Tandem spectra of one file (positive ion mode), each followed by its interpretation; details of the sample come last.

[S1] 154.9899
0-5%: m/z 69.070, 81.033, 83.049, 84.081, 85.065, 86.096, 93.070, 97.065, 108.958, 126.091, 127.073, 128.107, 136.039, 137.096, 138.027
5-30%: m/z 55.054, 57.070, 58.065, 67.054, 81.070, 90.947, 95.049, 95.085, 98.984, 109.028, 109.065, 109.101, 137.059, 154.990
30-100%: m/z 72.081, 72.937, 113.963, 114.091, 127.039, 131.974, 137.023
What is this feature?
Reads as iron adduct ion (FeC4H7N2O+). Retention 3.6 min.

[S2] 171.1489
0-5%: m/z 55.054, 56.965, 57.070, 67.054, 88.952, 89.940, 90.074, 93.070, 97.007, 97.991, 107.086, 107.950, 109.101 [C8H13+], 111.044, 111.080, 116.002, 120.023, 122.012, 125.059, 130.008, 130.050, 133.065, 153.091, 154.033
5-30%: m/z 83.085 [C6H11+], 125.961, 130.966, 131.018, 148.018, 161.059
30-100%: m/z 72.044 [C3H6NO+], 89.071 [C3H9N2O+], 148.977, 171.149 [C9H19N2O+ (precursor)]
Annotation?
[M+H]+ of C9H18N2O; best candidate, uncertain: 3-Cyclohexyl-1,1-dimethylurea, CN(C)C(=O)NC1CCCCC1. Retention 3.6 min.
Candidates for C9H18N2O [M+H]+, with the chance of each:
3-Cyclohexyl-1,1-dimethylurea, CN(C)C(=O)NC1CCCCC1: 57%
not listed: 43%

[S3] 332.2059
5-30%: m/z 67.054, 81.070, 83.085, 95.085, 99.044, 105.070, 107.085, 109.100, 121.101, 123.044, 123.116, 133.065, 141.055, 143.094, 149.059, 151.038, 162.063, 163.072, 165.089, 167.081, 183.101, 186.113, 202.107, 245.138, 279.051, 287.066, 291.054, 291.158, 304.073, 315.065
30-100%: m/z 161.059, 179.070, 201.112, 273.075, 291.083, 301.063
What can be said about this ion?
Best ion formula, uncertain: C16H30NO6+. A better scan would help confirm this. Retention 3.7 min.

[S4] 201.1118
5-30%: m/z 57.070 [C4H9+], 79.054 [C6H7+], 81.070 [C6H9+], 91.054 [C7H7+], 93.070 [C7H9+], 95.085 [C7H11+], 102.091, 105.070 [C8H9+], 109.101 [C8H13+], 115.054 [C9H7+], 117.070 [C9H9+], 119.085 [C9H11+], 121.101, 123.044 [C7H7O2+], 123.080 [C8H11O+], 128.950, 131.974, 134.012, 137.987, 145.064, 146.961, 147.080 [C10H11O+], 149.984, 153.044, 155.107 [C9H15O2+], 157.057, 159.970, 162.049, 173.059, 177.980
30-100%: m/z 133.065 [C9H9O+], 137.096 [C9H13O+], 161.059, 165.091 [C10H13O2+], 183.102 [C10H15O3+], 201.111 [C10H17O4+ (precursor)]
Best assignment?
Likely formula C10H16O4 ([M+H]+, ion C10H17O4+). Retention 3.7 min.

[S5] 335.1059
0-5%: m/z 81.070 [C6H9+], 318.136
5-30%: m/z 67.054 [C5H7+], 107.086 [C8H11+], 149.096 [C10H13O+], 161.059 [C10H9O2+], 161.096 [C11H13O+], 173.096 [C12H13O+], 181.989, 197.044, 204.048 [C11H10NOS+], 205.085 [C12H13O3+], 207.065 [C11H11O4+], 218.050, 223.095, 231.035 [C12H9NO2S+•], 232.079 [C13H14NOS+], 238.970, 257.080 [C15H13O4+], 260.128 [C15H18NO3+], 270.041, 275.081, 282.041, 288.050, 289.152, 291.032, 293.057, 299.127, 335.106 [C16H19N2O4S+ (precursor)]
30-100%: m/z 95.049 [C6H7O+], 189.054 [C11H9O3+], 201.091 [C13H13O2+], 205.049 [C11H9O4+], 223.060, 274.040 [C13H10N2O3S+•], 317.137
Annotation?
Best ion formula, uncertain: C16H19N2O4S+. A better scan would help confirm this. Retention 3.7 min.

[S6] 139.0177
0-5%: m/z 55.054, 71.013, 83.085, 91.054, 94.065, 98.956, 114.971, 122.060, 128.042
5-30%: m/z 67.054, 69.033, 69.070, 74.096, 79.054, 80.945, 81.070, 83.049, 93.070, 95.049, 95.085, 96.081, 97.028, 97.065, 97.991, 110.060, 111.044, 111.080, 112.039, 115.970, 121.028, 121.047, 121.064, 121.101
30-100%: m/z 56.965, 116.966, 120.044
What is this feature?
No confident formula. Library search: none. Retention 3.7 min.

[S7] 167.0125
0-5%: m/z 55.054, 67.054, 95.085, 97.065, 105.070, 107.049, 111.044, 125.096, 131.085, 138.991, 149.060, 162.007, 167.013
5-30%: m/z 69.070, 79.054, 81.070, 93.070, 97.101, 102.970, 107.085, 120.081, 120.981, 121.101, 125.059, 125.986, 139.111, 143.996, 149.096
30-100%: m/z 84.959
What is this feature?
Likely inorganic or metal-containing ion. A better scan would help confirm this. Retention 3.8 min.

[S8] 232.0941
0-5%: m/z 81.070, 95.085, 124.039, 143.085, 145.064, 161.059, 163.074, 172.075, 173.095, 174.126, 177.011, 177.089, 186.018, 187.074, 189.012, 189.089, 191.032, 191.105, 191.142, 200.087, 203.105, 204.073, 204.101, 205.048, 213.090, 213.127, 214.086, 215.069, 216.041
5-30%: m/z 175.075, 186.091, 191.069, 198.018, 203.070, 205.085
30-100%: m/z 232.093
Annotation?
Composition C11H15NNaO3+; not identified further. Another ion of the same compound would help confirm this. Retention 3.8 min.

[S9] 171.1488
0-5%: m/z 55.054 [C4H7+], 57.070, 67.054, 69.070, 79.054, 81.070, 88.952, 89.940, 93.070 [C7H9+], 95.049, 97.065, 107.085 [C8H11+], 107.950, 109.101 [C8H13+], 111.044, 111.080 [C7H11O+], 120.023, 125.060, 125.096, 130.049, 130.086, 135.080, 135.116, 153.091, 153.127
5-30%: m/z 72.044 [C3H6NO+], 83.085 [C6H11+], 97.007, 125.961, 130.008, 130.966, 148.018
30-100%: m/z 89.071 [C3H9N2O+], 148.977, 171.149 [C9H19N2O+ (precursor)]
What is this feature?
Tentatively 3-Cyclohexyl-1,1-dimethylurea, CN(C)C(=O)NC1CCCCC1 or a related isomer (C9H18N2O, [M+H]+). Retention 3.8 min.
Candidates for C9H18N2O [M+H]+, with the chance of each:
3-Cyclohexyl-1,1-dimethylurea, CN(C)C(=O)NC1CCCCC1: 48%
not listed: 52%

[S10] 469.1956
0-5%: m/z 106.065, 144.080, 148.075, 161.059, 164.107 [C10H14NO+], 208.097, 291.132
5-30%: m/z 131.049 [C9H7O+], 134.096 [C9H12N+], 150.091 [C9H12NO+], 163.099 [C10H13NO+•], 190.086 [C11H12NO2+], 191.094, 469.200 [C25H29N2O7+ (precursor)]
30-100%: m/z 162.091 [C10H12NO+]
Annotation?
Best ion formula, uncertain: C25H29N2O7+. A better scan would help confirm this. Retention 3.9 min.

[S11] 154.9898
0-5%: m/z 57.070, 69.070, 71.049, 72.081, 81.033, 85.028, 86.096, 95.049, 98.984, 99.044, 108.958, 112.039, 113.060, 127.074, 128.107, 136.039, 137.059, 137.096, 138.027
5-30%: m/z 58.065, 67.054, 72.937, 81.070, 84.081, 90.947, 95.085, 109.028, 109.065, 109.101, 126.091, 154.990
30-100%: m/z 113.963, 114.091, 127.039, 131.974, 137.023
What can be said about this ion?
Reads as iron adduct ion (FeC4H7N2O+). A better scan would help confirm this. Retention 3.9 min.

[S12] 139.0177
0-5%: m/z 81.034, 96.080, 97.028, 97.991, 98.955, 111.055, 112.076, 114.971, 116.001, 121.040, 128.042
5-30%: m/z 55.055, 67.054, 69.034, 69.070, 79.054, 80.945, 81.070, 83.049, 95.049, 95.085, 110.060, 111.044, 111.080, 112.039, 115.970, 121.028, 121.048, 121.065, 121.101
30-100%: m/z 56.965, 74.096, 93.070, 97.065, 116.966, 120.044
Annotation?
Reads as calcium adduct ion (CaC4H7N2O+). A better scan would help confirm this. Retention 3.9 min.

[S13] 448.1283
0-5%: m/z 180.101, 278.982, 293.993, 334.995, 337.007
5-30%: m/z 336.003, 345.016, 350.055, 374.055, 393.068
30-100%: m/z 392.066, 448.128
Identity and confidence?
Likely metal adduct ion. Retention 4.0 min.

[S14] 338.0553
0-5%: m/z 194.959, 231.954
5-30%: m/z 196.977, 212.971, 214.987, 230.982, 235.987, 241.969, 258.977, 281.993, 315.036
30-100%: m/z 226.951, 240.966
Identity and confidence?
Likely inorganic or metal-containing ion. Retention 4.0 min.

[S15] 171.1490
0-5%: m/z 55.054 [C4H7+], 57.070, 67.054, 69.070 [C5H9+], 69.933, 79.054, 81.070, 85.028, 88.952, 89.940, 93.070 [C7H9+], 95.085, 97.007, 97.064, 107.085 [C8H11+], 107.950, 109.101 [C8H13+], 111.044, 111.080 [C7H11O+], 120.023, 125.060, 125.095 [C8H13O+], 125.961, 130.008, 130.049, 135.080, 135.116, 153.127
5-30%: m/z 83.085 [C6H11+], 130.966, 148.018, 148.977, 153.091
30-100%: m/z 72.044 [C3H6NO+], 89.071 [C3H9N2O+], 171.149 [C9H19N2O+ (precursor)]
What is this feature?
Tentatively 3-Cyclohexyl-1,1-dimethylurea, CN(C)C(=O)NC1CCCCC1 or a related isomer (C9H18N2O, [M+H]+). Retention 4.0 min.
Candidates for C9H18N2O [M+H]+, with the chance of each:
3-Cyclohexyl-1,1-dimethylurea, CN(C)C(=O)NC1CCCCC1: 48%
not listed: 52%

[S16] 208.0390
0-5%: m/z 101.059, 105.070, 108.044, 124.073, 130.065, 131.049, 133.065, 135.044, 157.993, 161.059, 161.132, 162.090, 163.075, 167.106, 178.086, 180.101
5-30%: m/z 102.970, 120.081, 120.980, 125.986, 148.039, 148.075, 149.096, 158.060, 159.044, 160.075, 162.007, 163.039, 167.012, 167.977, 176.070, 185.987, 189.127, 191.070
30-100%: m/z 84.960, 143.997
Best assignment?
Reads as calcium adduct ion (CaC7H10N3O2+). Retention 4.0 min.

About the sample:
Sample origin: Alternaria
MS platform: Q Exactive
Material: fungal culture extract
Method: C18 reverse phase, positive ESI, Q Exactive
Time: 3 weeks
Extract: ethyl acetate
Project: Chemical and Genetic Fungal Diversity
